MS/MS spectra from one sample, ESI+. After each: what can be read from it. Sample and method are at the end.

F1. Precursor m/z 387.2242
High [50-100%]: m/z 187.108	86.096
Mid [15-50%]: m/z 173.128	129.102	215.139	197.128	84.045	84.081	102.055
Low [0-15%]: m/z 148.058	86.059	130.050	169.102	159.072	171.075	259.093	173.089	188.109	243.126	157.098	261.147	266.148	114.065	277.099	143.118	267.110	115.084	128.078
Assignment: Ion formula probably C17H31N4O6+. Eluted at 78 s.
Assigned peaks: m/z 84.045 C4H6NO+; m/z 84.081 C5H10N+; m/z 86.096 C5H12N+; m/z 102.055 C4H8NO2+; m/z 114.065 C4H8N3O+; m/z 129.102 C6H13N2O+; m/z 130.050 C5H8NO3+; m/z 143.118 C7H15N2O+; m/z 157.098 C7H13N2O2+; m/z 173.128 C8H17N2O2+; m/z 187.108 C8H15N2O3+; m/z 197.128 C10H17N2O2+; m/z 215.139 C10H19N2O3+; m/z 259.093 C10H15N2O6+

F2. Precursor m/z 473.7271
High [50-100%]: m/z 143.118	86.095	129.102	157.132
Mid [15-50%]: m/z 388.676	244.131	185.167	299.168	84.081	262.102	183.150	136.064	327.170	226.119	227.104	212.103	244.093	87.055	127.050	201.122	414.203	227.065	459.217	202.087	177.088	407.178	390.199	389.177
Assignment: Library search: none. No formula scored well. Small ions: 143.118 C7H15N2O+, 127.050 C5H7N2O2+, 87.055 C3H7N2O+, 84.081 C5H10N+. Eluted at 78 s.

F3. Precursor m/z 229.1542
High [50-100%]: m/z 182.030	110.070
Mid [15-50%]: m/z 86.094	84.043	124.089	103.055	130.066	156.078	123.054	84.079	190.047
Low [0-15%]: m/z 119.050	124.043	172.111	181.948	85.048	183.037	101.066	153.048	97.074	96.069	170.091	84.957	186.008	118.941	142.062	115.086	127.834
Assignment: Ion formula probably C11H21N2O3+. A better scan would help confirm this. Some main peaks are unassigned, so the spectrum may be mixed. Eluted at 78 s.

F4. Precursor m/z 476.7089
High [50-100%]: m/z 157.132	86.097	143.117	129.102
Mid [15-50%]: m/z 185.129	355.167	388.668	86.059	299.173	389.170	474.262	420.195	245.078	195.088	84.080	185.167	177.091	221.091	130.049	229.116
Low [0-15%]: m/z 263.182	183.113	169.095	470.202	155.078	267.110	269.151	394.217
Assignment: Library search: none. No formula scored well. Small ions: 86.097 C5H12N+, 84.080 C5H10N+. Eluted at 78 s.

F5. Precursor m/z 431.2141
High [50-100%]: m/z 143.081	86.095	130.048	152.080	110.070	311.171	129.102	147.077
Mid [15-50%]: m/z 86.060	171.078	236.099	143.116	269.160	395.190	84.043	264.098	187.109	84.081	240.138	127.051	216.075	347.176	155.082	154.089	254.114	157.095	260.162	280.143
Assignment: Ion formula probably C18H31N4O8+. This spectrum alone may not be enough to confirm it. Eluted at 79 s.
Assigned peaks: m/z 84.081 C5H10N+; m/z 86.060 C4H8NO+; m/z 127.051 C5H7N2O2+; m/z 129.102 C6H13N2O+; m/z 143.081 C6H11N2O2+; m/z 155.082 C7H11N2O2+; m/z 171.078 C10H9N3+•; m/z 187.109 C8H15N2O3+; m/z 216.075 C8H12N2O5+•; m/z 240.138 C16H18NO+; m/z 254.114 C11H16N3O4+; m/z 264.098 C14H16O5+•; m/z 280.143 C17H18N3O+

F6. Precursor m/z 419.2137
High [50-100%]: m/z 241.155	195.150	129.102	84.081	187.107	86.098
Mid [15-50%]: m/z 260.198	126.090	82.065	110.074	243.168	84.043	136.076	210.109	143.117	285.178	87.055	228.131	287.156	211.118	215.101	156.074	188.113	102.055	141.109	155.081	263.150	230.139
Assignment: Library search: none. No formula scored well. Small ions: 102.055 C4H8NO2+, 87.055 C3H7N2O+, 84.081 C5H10N+, 82.065 C5H8N+. Eluted at 79 s.

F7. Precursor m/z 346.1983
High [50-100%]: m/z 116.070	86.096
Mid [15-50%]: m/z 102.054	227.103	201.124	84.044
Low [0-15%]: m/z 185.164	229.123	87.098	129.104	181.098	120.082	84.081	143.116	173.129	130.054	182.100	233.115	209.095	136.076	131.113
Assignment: Ion C15H28N3O6+, likely [M+H]+ of C15H27N3O6; structure open. Eluted at 81 s.
Assigned peaks: m/z 84.044 C4H6NO+; m/z 84.081 C5H10N+; m/z 86.096 C5H12N+; m/z 116.070 C5H10NO2+; m/z 136.076 C8H10NO+; m/z 173.129 C8H17N2O2+; m/z 201.124 C9H17N2O3+; m/z 227.103 C10H15N2O4+

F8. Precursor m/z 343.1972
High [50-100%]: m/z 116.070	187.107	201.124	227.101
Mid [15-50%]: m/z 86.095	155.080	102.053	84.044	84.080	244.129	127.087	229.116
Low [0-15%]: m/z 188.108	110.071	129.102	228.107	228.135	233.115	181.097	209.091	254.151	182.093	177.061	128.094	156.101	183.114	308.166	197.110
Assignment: Ion C15H27N4O5+, likely [M+H]+ of C15H26N4O5; structure open. Eluted at 81 s.
Assigned peaks: m/z 84.044 C4H6NO+; m/z 84.080 C5H10N+; m/z 110.071 C5H8N3+; m/z 116.070 C5H10NO2+; m/z 127.087 C6H11N2O+; m/z 129.102 C6H13N2O+; m/z 177.061 C4H9N4O4+; m/z 181.097 C9H13N2O2+; m/z 183.114 C9H15N2O2+; m/z 187.107 C8H15N2O3+; m/z 201.124 C9H17N2O3+; m/z 228.135 C10H18N3O3+; m/z 244.129 C10H18N3O4+ (loss of C5H9NO)

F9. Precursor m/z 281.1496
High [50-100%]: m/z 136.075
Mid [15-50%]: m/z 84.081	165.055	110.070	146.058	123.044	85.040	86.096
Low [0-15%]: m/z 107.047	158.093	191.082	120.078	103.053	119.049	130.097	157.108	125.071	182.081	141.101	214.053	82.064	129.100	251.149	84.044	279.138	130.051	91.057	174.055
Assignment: Ion C14H21N2O4+, likely [M+H]+ of C14H20N2O4; structure open. A better scan would help confirm this. Eluted at 82 s.
Assigned peaks: m/z 82.064 C5H8N+; m/z 84.044 C4H6NO+; m/z 84.081 C5H10N+; m/z 85.040 C3H5N2O+; m/z 86.096 C5H12N+; m/z 119.049 C8H7O+; m/z 123.044 C7H7O2+; m/z 125.071 C6H9N2O+; m/z 136.075 C8H10NO+; m/z 141.101 C7H13N2O+; m/z 165.055 C9H9O3+; m/z 182.081 C9H12NO3+ (loss of C5H9NO); m/z 191.082 C10H11N2O2+ (loss of C4H10O2)
Chance of each structure for C14H20N2O4 [M+H]+: 0.12 CC(C)(N)CC(=O)NC(Cc1ccc(O)cc1)C(=O)O; 0.09 2-(5-aminopentanoylamino)-3-(4-hydroxyphenyl)propanoic acid, NCCCCC(=O)NC(Cc1ccc(O)cc1)C(=O)O; 0.04 CC(C)(CN)C(=O)NC(Cc1ccc(O)cc1)C(=O)O; 0.04 2-(3-aminopentanoylamino)-3-(4-hydroxyphenyl)propanoic acid, CCC(N)CC(=O)NC(Cc1ccc(O)cc1)C(=O)O; 0.04 2-(4-aminopentanoylamino)-3-(4-hydroxyphenyl)propanoic acid, CC(N)CCC(=O)NC(Cc1ccc(O)cc1)C(=O)O; 0.67 something else

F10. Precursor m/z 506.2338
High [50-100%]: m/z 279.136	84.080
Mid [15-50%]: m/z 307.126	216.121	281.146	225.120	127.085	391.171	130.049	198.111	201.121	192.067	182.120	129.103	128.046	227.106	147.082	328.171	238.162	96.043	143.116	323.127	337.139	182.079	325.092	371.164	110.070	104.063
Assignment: Ion formula probably C21H36N3O11+. A better scan would help confirm this. Eluted at 82 s.
Assigned peaks: m/z 84.080 C5H10N+; m/z 104.063 C8H8+•; m/z 128.046 C4H6N3O2+; m/z 129.103 C6H13N2O+; m/z 192.067 C13H8N2+•; m/z 227.106 C15H15O2+; m/z 279.136 C19H19O2+; m/z 328.171 C11H26N3O8+; m/z 371.164 C13H27N2O10+; m/z 391.171 C16H27N2O9+

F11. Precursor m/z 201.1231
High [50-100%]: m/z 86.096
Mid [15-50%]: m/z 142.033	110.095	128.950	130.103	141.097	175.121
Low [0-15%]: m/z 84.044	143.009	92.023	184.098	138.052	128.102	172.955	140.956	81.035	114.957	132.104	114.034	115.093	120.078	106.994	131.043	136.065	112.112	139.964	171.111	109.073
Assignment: Ion formula probably C9H17N2O3+. Some main peaks are unassigned, so the spectrum may be mixed. Eluted at 84 s.

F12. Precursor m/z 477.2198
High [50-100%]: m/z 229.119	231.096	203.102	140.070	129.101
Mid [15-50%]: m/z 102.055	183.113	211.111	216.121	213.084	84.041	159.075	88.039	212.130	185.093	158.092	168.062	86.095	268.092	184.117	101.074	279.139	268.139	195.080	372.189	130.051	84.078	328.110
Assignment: Ion C19H33N4O10+, likely [M+H]+ of C19H32N4O10; structure open. A better scan would help confirm this. Eluted at 86 s.
Assigned peaks: m/z 88.039 C3H6NO2+; m/z 102.055 C4H8NO2+; m/z 130.051 C5H8NO3+; m/z 140.070 C7H10NO2+; m/z 158.092 C6H12N3O2+; m/z 159.075 C6H11N2O3+; m/z 168.062 C3H10N3O5+; m/z 183.113 C9H15N2O2+; m/z 195.080 C14H11O+; m/z 203.102 C8H15N2O4+; m/z 211.111 C15H15O+; m/z 212.130 C14H16N2+•; m/z 229.119 C10H17N2O4+; m/z 231.096 C9H15N2O5+; m/z 268.092 C11H14N3O5+; m/z 268.139 C10H22NO7+; m/z 372.189 C17H28N2O7+•

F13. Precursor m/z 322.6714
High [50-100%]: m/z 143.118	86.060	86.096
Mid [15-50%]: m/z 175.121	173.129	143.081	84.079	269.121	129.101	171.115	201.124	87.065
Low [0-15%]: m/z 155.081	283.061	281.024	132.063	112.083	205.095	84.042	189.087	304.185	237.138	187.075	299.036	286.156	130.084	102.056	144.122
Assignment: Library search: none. No formula scored well. Small ions: 86.096 C5H12N+, 86.060 C4H8NO+. Eluted at 86 s.

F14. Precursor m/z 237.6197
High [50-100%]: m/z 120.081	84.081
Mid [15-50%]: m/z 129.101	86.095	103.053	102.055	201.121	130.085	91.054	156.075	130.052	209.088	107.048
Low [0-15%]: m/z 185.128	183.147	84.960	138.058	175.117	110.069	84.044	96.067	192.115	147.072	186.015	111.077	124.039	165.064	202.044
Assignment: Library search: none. No formula scored well. Eluted at 87 s.

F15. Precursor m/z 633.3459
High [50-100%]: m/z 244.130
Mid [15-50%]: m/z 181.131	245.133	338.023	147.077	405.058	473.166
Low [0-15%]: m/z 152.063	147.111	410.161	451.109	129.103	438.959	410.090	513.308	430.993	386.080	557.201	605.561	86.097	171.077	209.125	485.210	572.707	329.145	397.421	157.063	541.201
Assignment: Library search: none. No formula scored well. Small ions: 129.103 C6H13N2O+, 86.097 C5H12N+. Eluted at 87 s.

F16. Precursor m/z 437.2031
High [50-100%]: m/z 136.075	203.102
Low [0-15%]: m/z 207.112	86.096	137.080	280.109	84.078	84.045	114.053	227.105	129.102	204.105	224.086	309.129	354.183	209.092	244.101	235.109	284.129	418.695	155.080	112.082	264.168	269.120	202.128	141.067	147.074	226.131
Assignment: Ion formula probably C20H29N4O7+. A better scan would help confirm this. Eluted at 88 s.
Assigned peaks: m/z 84.045 C4H6NO+; m/z 86.096 C5H12N+; m/z 129.102 C6H13N2O+; m/z 136.075 C8H10NO+; m/z 141.067 C6H9N2O2+; m/z 203.102 C8H15N2O4+; m/z 207.112 C11H15N2O2+; m/z 209.092 C10H13N2O3+; m/z 235.109 C12H15N2O3+; m/z 280.109 C18H16O3+•; m/z 284.129 C17H18NO3+

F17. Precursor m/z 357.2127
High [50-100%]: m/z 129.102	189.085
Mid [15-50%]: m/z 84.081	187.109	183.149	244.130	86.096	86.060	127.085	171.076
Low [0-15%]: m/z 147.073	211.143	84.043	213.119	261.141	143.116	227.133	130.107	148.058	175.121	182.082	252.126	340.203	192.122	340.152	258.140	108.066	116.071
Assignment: [M+H]+ of C16H28N4O5; a weak lead is Ile-Pro-Gln, CCC(C)C(N)C(=O)N1CCCC1C(=O)NC(CCC(N)=O)C(=O)O or something close to it. A better scan would help confirm this. Eluted at 88 s.
Assigned peaks: m/z 84.081 C5H10N+; m/z 86.060 C4H8NO+; m/z 86.096 C5H12N+; m/z 108.066 C3H10NO3+; m/z 116.071 C5H10NO2+; m/z 129.102 C6H13N2O+; m/z 171.076 C7H11N2O3+; m/z 182.082 C9H12NO3+; m/z 183.149 C10H19N2O+; m/z 211.143 C11H19N2O2+; m/z 213.119 C5H17N4O5+; m/z 244.130 C10H18N3O4+
Chance of each structure for C16H28N4O5 [M+H]+: 0.31 Ile-Pro-Gln, CCC(C)C(N)C(=O)N1CCCC1C(=O)NC(CCC(N)=O)C(=O)O; 0.16 Leu-Pro-Gln, CC(C)CC(N)C(=O)N1CCCC1C(=O)NC(CCC(N)=O)C(=O)O; 0.53 something else

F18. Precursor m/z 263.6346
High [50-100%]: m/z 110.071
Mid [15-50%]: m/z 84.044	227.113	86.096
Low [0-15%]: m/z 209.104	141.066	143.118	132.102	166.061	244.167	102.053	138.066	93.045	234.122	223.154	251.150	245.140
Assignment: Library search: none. No formula scored well. Eluted at 89 s.

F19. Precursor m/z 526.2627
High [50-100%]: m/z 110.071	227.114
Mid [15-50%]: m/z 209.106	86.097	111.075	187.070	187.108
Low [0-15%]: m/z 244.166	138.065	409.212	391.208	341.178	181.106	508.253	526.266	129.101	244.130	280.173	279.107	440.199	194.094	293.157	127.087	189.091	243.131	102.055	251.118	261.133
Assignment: [M+H]+ of C22H35N7O8; a weak lead is CC(C)CC(NC(=O)CNC(=O)C(N)CCC(=O)O)C(=O)NC(Cc1cnc[nH]1)C(=O)NC(C)C(=O)O or something close to it. Class: Polypeptides. Eluted at 89 s.
Assigned peaks: m/z 86.097 C5H12N+; m/z 102.055 C4H8NO2+; m/z 110.071 C5H8N3+; m/z 127.087 C6H11N2O+; m/z 138.065 C6H8N3O+; m/z 181.106 C7H17O5+; m/z 187.108 C8H15N2O3+; m/z 189.091 C12H13O2+; m/z 209.106 C11H15NO3+•; m/z 227.114 C9H15N4O3+; m/z 243.131 C6H19N4O6+; m/z 244.166 C11H22N3O3+; m/z 251.118 C16H15N2O+; m/z 261.133 C12H21O6+; m/z 280.173 C8H22N7O4+; m/z 293.157 C9H21N6O5+; m/z 341.178 C10H25N6O7+; m/z 508.253 C22H34N7O7+ (loss of H2O); m/z 526.266 C22H36N7O8+ precursor
Chance of each structure for C22H35N7O8 [M+H]+: 0.12 CC(C)CC(NC(=O)CNC(=O)C(N)CCC(=O)O)C(=O)NC(Cc1cnc[nH]1)C(=O)NC(C)C(=O)O; 0.88 something else

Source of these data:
Instrument: maXis
This injection: time: 72 h anaerobic incubation; extract: methanol; strain: Collinsella sp. 4_8_47FAA; medium: reinforced clostridial medium with bile salts; run type: medium control; method: polar C18 reverse phase, positive ESI, maXis Q-ToF
Dataset: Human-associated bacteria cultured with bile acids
